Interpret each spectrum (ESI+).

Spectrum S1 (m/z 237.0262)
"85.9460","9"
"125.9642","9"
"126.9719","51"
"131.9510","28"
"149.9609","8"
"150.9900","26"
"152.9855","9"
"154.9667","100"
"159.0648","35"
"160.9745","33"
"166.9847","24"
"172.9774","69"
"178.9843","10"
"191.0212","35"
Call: Reads as inorganic or metal-containing ion. RT 853 s.

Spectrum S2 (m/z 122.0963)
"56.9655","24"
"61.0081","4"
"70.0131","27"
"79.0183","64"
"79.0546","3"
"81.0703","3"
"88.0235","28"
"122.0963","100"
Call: Ion formula probably C8H12N+. The call may need more than this one scan. Much of the strong signal is not assigned to this ion. RT 860 s.

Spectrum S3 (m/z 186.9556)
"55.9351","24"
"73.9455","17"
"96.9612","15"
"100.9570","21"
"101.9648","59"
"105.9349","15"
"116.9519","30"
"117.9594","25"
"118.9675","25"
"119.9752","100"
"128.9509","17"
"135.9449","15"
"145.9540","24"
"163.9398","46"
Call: Reads as inorganic or metal-containing ion. RT 858 s.

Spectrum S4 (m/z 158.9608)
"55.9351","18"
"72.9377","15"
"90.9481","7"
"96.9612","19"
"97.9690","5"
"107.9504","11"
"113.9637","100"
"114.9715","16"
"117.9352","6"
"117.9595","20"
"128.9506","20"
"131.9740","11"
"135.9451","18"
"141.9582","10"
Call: Reads as inorganic or metal-containing ion. RT 864 s.

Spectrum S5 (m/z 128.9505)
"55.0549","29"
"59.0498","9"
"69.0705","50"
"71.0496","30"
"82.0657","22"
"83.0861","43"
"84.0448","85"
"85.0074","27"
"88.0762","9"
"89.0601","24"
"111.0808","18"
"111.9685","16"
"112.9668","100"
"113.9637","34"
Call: No formula scored well. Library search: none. RT 853 s.

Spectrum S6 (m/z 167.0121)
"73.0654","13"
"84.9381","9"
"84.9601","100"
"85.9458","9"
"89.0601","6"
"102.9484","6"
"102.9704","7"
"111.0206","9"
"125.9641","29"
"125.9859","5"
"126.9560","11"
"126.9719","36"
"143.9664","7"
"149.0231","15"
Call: Reads as inorganic or metal-containing ion. This scan alone may not settle the call. RT 858 s.

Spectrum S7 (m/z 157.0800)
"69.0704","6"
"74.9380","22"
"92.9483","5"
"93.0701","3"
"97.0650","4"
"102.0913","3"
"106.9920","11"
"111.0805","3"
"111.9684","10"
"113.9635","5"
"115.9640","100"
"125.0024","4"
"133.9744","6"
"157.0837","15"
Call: Reads as inorganic or metal-containing ion. This scan alone may not settle the call. RT 862 s.

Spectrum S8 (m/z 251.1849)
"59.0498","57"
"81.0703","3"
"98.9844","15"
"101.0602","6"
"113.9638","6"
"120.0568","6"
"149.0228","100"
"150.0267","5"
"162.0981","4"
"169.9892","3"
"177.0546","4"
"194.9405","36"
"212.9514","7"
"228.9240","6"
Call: Ion formula probably C12H27O5+. The call may need more than this one scan. Much of the strong signal is not assigned to this ion. RT 860 s.

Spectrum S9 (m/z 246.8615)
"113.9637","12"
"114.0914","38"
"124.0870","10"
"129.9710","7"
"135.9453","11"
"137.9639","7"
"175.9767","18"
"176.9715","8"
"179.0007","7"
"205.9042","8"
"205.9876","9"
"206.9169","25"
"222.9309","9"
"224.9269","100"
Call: Reads as inorganic or metal-containing ion. RT 863 s.

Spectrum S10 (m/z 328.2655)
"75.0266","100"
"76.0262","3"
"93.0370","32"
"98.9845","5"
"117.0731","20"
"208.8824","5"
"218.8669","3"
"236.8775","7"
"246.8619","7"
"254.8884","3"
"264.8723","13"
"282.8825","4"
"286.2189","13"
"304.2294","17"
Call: Neutral losses: C3H6 to 286.2189. Tentative formulas, best first: C19H38NOS+, score 0.20. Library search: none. RT 864 s.

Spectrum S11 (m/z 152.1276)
"59.0498","11" [C3H7O+]
"70.9423","10"
"73.0652","100" [C4H9O+]
"88.0045","46"
"89.0022","12"
"89.0600","55" [C4H9O2+]
"97.0097","21"
"100.0144","11"
"111.9684","30"
"115.9640","40"
"117.0909","16" [C6H13O2+]
"117.9593","13"
"133.9743","21"
"135.1011","36" [C6H15O3+]
Call: [M+NH4]+ of C6H14O3; best candidate, uncertain: 2-(2-Ethoxyethoxy)ethanol, CCOCCOCCO. Likely class: Organooxygen compounds. RT 857 s.
Candidates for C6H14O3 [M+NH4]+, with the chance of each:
2-(2-Ethoxyethoxy)ethanol, CCOCCOCCO (65%)
something else (35%)

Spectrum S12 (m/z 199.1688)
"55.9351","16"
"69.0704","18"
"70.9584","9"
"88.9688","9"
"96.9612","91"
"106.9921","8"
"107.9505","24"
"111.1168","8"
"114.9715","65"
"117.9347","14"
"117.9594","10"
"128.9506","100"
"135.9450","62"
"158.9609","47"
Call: Ion formula probably C12H23O2+. Much of the strong signal is not assigned to this ion. RT 857 s.

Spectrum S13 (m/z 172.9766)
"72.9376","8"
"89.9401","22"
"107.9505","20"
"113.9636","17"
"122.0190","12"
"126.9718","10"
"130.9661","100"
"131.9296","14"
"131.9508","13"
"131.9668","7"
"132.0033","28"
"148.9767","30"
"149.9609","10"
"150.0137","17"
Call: Reads as inorganic or metal-containing ion. RT 865 s.

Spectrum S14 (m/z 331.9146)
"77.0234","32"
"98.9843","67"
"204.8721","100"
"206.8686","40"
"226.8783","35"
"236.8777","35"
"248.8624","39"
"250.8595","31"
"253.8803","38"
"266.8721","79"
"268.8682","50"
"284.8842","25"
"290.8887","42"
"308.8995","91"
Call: Reads as inorganic or metal-containing ion. RT 865 s.

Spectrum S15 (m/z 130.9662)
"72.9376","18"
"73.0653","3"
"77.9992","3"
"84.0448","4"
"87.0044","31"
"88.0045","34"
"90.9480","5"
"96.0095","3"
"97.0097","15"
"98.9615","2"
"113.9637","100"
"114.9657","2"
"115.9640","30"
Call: Likely iron adduct ion: FeC2H5NO2+. This scan alone may not settle the call. RT 864 s.

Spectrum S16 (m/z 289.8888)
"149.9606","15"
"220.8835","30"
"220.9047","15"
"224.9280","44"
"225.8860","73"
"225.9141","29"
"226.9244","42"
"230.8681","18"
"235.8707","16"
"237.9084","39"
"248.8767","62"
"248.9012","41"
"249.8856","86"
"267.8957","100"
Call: Reads as inorganic or metal-containing ion. This scan alone may not settle the call. RT 863 s.

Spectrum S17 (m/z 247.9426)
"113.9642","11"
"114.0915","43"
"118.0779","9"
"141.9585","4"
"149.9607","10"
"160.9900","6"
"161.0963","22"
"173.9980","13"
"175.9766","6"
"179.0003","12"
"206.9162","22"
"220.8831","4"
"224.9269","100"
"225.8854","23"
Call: Likely iron adduct ion: FeC6H8O5S+. RT 862 s.

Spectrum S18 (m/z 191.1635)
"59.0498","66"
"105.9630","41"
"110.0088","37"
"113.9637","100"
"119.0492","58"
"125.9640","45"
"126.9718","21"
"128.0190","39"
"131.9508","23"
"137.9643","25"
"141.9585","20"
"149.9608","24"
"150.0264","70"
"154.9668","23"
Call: The ion is C10H23O3+. This scan alone may not settle the call. Much of the strong signal is not assigned to this ion. RT 860 s.

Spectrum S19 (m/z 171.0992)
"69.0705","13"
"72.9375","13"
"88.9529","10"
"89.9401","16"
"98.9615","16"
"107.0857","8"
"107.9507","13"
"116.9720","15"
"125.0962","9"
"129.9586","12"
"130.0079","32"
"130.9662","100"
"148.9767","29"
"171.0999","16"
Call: Ion formula probably C7H16NaO3+. This ion alone may not settle the call. Much of the strong signal is not assigned to this ion. RT 854 s.

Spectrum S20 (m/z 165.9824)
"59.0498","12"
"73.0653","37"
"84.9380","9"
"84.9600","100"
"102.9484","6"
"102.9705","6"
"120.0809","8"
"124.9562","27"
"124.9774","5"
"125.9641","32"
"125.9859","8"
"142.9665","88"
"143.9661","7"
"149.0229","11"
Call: Reads as inorganic or metal-containing ion. RT 859 s.

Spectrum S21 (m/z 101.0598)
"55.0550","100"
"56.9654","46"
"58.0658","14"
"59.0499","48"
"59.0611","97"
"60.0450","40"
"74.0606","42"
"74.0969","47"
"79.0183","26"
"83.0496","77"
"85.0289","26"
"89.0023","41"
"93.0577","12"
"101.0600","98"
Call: [M+H]+ of C5H8O2; probably 5-valerolactone, O=C1CCCCO1 or a near isomer. RT 865 s.

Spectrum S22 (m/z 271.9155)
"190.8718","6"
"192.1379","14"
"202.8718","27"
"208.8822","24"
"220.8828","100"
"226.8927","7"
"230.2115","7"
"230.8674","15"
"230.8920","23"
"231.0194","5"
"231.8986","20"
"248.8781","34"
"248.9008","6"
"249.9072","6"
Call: Reads as inorganic or metal-containing ion. RT 860 s.

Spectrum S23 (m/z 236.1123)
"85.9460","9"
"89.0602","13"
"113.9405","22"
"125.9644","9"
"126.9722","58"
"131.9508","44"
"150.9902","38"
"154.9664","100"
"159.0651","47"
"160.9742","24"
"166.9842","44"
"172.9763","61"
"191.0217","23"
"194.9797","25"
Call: Likely formula C9H14O6 ([M+NH4]+, ion C9H18NO6+). Much of the strong signal is not assigned to this ion. RT 855 s.

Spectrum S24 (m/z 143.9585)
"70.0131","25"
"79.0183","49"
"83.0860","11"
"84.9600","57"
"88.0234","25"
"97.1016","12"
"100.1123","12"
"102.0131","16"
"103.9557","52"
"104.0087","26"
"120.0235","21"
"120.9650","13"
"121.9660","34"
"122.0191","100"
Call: Reads as inorganic or metal-containing ion. This scan alone may not settle the call. RT 856 s.

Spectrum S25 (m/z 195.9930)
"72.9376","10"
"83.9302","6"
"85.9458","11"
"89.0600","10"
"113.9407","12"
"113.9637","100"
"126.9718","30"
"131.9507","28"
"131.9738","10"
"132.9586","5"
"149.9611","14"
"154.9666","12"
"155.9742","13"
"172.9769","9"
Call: Reads as inorganic or metal-containing ion. RT 863 s.

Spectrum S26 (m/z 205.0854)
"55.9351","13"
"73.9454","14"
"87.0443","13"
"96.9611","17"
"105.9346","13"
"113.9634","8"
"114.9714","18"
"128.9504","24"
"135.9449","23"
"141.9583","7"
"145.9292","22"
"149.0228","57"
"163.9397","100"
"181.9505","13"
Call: Ion formula probably C12H13O3+. Much of the strong signal is not assigned to this ion. RT 864 s.

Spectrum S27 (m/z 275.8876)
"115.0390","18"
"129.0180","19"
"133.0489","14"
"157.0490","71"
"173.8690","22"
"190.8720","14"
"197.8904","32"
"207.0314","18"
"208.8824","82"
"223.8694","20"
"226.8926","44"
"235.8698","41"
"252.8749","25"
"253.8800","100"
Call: Reads as inorganic or metal-containing ion. RT 863 s.

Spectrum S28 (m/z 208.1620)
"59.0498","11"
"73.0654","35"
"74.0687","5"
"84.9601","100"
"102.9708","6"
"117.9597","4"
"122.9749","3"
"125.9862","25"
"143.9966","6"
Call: The ion is C10H23O4+. The selected precursor is its M+1 isotope peak. RT 859 s.

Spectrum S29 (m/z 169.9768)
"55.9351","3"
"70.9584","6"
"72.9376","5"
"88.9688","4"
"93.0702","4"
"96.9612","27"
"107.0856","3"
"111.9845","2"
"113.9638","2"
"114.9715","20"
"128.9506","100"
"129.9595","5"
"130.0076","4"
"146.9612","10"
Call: Likely iron adduct ion: FeC4H6N2O2+. RT 865 s.

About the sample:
Listed for the study as a whole: Bacteria, Fungi
Instrument: Q Exactive Plus
This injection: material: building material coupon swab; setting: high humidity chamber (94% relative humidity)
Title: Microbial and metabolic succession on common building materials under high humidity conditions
